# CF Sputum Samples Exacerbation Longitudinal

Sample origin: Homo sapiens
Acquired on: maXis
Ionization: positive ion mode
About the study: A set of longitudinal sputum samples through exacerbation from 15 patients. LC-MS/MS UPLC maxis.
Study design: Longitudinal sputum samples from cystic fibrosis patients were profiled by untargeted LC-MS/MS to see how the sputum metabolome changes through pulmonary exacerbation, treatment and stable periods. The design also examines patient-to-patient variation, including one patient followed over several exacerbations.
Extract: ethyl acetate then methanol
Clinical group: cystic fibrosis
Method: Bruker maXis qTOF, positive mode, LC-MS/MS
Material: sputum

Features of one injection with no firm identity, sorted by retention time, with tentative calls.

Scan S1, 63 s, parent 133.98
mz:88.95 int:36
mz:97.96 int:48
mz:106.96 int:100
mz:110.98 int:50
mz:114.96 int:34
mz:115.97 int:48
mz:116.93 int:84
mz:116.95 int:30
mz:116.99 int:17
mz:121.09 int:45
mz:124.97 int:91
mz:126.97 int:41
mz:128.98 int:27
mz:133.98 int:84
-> Likely inorganic or metal-containing ion.

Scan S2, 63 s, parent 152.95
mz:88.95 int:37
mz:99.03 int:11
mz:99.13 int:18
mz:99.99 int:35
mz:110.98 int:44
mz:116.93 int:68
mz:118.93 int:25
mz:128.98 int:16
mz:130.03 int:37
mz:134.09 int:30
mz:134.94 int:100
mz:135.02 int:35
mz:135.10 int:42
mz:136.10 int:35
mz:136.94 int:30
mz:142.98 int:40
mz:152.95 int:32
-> Likely inorganic or metal-containing ion. This scan alone may not settle the call.

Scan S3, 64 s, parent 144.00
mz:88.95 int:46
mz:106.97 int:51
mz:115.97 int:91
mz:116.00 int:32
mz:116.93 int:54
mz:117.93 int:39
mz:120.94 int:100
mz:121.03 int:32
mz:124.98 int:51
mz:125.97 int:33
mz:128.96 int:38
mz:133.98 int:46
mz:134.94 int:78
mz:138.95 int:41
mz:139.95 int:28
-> Likely inorganic or metal-containing ion.

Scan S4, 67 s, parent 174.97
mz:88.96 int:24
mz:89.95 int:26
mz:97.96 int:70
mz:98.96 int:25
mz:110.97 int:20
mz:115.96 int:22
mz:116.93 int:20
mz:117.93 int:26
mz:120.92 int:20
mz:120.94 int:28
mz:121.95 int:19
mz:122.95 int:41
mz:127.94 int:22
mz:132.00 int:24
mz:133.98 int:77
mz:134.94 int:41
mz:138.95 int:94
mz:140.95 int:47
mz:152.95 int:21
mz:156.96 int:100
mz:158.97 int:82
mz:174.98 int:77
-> Likely inorganic or metal-containing ion.

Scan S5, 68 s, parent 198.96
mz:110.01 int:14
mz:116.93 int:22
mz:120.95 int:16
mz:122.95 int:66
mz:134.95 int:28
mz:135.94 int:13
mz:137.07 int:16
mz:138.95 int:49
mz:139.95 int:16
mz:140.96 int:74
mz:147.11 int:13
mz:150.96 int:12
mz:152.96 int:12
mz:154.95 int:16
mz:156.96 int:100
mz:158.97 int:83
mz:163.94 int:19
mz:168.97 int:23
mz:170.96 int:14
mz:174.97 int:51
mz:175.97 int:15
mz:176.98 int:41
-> Likely inorganic or metal-containing ion.

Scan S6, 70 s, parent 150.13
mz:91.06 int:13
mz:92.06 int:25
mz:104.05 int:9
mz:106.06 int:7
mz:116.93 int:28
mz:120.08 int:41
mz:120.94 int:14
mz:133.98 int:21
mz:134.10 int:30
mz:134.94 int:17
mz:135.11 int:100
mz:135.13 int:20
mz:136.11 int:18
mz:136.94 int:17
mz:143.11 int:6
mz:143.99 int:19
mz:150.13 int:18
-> Best ion formula, uncertain: C10H16N+.

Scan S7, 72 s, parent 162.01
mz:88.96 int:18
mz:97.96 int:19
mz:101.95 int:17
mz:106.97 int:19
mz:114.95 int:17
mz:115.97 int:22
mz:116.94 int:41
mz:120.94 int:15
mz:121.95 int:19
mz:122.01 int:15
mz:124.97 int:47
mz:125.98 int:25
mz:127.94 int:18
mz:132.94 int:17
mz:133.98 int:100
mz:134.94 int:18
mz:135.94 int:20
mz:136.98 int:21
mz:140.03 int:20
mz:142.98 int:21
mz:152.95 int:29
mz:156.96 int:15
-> Likely inorganic or metal-containing ion.

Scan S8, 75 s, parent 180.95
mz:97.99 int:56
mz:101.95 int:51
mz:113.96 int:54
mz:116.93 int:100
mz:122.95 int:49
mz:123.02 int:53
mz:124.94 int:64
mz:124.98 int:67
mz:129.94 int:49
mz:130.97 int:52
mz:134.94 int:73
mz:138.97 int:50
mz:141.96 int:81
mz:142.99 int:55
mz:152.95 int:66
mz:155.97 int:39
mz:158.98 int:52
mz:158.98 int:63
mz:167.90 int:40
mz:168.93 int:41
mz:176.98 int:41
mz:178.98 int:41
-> Likely inorganic or metal-containing ion.

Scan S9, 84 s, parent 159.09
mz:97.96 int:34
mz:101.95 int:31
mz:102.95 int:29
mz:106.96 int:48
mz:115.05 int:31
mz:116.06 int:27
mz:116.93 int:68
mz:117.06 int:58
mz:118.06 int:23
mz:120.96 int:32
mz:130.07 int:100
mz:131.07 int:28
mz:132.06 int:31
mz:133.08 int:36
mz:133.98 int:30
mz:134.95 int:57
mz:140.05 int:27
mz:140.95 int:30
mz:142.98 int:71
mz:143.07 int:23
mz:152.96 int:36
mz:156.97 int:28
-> Best ion formula, uncertain: C10H11N2+. The call may need more than this one scan.

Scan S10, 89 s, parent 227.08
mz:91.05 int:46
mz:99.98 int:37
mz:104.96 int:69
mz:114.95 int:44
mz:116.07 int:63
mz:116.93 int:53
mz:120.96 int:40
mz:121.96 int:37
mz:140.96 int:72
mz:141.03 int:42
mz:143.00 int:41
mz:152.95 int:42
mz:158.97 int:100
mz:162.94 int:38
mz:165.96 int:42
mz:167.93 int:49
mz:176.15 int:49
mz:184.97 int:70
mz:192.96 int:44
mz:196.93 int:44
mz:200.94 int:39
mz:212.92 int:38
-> Best ion formula, uncertain: C11H12N2NaO2+. Another ion of the same compound would help confirm this.

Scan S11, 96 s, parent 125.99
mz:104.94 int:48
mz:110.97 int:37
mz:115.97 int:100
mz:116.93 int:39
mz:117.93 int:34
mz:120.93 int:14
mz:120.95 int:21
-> Likely inorganic or metal-containing ion.

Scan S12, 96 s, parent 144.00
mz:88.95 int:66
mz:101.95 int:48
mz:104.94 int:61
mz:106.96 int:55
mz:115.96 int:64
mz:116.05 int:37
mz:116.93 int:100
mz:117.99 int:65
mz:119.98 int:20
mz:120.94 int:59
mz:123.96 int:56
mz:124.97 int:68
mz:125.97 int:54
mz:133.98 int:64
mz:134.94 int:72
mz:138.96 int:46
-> Likely inorganic or metal-containing ion.

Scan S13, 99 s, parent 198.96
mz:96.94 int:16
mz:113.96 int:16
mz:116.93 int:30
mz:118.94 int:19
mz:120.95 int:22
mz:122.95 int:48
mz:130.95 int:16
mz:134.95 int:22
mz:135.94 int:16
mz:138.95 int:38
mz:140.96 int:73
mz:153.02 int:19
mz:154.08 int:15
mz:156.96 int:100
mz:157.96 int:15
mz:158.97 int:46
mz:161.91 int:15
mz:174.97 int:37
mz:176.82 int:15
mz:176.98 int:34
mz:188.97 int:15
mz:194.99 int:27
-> Likely inorganic or metal-containing ion.

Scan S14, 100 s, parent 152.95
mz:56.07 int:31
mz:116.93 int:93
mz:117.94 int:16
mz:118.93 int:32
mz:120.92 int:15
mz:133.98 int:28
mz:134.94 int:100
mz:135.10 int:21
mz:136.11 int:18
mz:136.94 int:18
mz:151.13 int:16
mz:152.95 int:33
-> Likely inorganic or metal-containing ion.

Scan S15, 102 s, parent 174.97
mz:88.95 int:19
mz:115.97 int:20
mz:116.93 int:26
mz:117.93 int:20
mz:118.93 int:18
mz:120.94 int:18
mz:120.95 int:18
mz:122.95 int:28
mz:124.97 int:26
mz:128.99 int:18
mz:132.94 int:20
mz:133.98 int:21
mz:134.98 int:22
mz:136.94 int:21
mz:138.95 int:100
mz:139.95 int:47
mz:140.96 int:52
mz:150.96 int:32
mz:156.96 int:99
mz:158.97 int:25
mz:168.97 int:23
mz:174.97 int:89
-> Likely inorganic or metal-containing ion. This scan alone may not settle the call.

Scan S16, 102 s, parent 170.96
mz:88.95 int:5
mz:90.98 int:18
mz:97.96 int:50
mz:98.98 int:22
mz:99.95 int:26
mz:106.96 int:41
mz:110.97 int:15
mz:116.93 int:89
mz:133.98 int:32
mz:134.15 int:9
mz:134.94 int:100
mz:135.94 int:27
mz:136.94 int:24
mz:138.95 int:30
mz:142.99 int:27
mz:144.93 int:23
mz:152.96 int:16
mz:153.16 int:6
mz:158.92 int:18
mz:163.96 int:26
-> Likely inorganic or metal-containing ion.

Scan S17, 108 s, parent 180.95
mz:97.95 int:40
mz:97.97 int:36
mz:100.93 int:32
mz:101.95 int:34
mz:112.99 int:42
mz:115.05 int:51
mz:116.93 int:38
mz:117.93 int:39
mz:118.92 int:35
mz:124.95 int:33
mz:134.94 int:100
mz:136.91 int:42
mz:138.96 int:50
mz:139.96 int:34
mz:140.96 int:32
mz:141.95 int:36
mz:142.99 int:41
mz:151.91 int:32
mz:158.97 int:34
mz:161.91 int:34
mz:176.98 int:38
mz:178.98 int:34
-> Likely inorganic or metal-containing ion.

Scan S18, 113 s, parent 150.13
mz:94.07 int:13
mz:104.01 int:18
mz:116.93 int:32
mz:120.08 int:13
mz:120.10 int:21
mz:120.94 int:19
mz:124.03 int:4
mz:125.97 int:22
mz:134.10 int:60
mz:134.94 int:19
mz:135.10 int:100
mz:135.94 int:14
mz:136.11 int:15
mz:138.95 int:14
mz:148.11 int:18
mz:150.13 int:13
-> Best ion formula, uncertain: C10H16N+.

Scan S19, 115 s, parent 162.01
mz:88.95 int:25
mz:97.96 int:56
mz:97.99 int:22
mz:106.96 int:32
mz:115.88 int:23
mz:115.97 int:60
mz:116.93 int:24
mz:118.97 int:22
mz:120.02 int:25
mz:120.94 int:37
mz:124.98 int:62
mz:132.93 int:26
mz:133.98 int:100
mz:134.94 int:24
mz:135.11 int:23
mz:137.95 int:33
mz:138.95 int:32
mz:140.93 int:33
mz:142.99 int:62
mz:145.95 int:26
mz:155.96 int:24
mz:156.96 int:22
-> Likely inorganic or metal-containing ion.

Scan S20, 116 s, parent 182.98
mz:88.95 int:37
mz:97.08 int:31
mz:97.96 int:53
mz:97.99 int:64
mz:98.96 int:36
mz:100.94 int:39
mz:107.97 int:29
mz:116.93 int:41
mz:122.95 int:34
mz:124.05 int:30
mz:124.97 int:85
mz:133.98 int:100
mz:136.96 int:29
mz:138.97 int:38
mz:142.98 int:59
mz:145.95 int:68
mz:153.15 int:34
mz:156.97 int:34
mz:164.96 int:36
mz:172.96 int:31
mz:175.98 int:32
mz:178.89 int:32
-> Likely inorganic or metal-containing ion.

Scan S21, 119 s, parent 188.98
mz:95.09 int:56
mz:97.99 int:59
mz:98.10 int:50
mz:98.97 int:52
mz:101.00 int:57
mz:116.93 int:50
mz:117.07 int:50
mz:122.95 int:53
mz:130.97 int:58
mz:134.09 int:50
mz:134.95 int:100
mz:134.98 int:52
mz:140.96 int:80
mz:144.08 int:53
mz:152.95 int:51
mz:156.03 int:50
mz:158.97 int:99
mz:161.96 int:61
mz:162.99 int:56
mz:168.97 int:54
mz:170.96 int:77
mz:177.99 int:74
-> Likely inorganic or metal-containing ion.

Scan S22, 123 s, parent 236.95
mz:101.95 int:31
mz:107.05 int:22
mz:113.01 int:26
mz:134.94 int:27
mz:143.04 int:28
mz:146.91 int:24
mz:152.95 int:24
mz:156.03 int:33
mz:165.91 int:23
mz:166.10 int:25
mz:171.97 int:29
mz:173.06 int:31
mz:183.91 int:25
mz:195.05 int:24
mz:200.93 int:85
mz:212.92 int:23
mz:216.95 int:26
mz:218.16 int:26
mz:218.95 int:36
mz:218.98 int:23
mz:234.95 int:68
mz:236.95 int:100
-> Likely inorganic or metal-containing ion.
